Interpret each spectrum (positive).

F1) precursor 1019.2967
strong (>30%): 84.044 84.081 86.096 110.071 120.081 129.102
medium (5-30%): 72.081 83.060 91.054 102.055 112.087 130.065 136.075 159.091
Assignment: By mass alone: 159.091 C10H11N2+, 136.075 C8H10NO+, 130.065 C9H8N+, 129.102 C6H13N2O+, 120.081 C8H10N+, 112.087 C5H10N3+, 110.071 C5H8N3+, 102.055 C4H8NO2+, 91.054 C7H7+, 86.096 C5H12N+, 84.081 C5H10N+, 84.044 C4H6NO+, 83.060 C4H7N2+, 72.081 C4H10N+. Possible markers: 136.075 (tyrosine immonium), 120.081 (phenylalanine immonium), 110.071 (histidine immonium). It comes off at 369 s.

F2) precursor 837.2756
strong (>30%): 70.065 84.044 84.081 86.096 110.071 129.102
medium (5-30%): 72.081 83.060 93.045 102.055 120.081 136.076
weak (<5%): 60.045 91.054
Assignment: By mass alone: 136.076 C8H10NO+, 129.102 C6H13N2O+, 120.081 C8H10N+, 110.071 C5H8N3+, 102.055 C4H8NO2+, 93.045 C5H5N2+, 86.096 C5H12N+, 84.081 C5H10N+, 84.044 C4H6NO+, 83.060 C4H7N2+, 72.081 C4H10N+, 70.065 C4H8N+. Possible markers: 136.076 (tyrosine immonium), 120.081 (phenylalanine immonium), 110.071 (histidine immonium). It comes off at 371 s.

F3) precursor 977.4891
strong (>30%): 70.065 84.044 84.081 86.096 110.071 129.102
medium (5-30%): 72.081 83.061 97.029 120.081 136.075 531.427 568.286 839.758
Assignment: By mass alone: 136.075 C8H10NO+, 129.102 C6H13N2O+, 120.081 C8H10N+, 110.071 C5H8N3+, 86.096 C5H12N+, 84.081 C5H10N+, 84.044 C4H6NO+, 83.061 C4H7N2+, 72.081 C4H10N+, 70.065 C4H8N+. Possible markers: 136.075 (tyrosine immonium), 120.081 (phenylalanine immonium), 110.071 (histidine immonium). It comes off at 375 s.

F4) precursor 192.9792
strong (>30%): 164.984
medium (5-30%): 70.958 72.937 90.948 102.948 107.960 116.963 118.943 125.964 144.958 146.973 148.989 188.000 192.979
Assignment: Probably not a sample metabolite as such: iron adduct ion, FeC4H9O5+. It comes off at 399 s.

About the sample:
Organism or sample type: Mus musculus
Mass spectrometer: Q Exactive
Setting: duodenum
Time: 89 days post infection
Treatment: uninfected control
Material: small intestine tissue
Distance from anus: 50 cm
Health: healthy
Method: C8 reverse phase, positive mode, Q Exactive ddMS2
Project: Mice GIMap Small-Intestine Positive
